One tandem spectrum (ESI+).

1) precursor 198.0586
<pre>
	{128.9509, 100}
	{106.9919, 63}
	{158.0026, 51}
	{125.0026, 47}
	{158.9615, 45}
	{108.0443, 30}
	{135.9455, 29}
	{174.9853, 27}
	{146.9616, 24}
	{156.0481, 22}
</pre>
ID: Best ion formula, uncertain: C9H12NO2S+. A better scan would help confirm this. Much of the strong signal is not assigned to this ion. Observed at 2.4 min.

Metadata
Organism or sample type: Homo sapiens
MS platform: Q Exactive
Study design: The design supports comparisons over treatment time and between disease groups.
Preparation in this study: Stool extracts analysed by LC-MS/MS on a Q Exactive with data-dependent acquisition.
This injection: clinical group: Crohn's disease; material: feces; time: week 0
Study: Untargeted Metabolomics Samples UCSD
Tags: untargeted metabolomics, LCMS
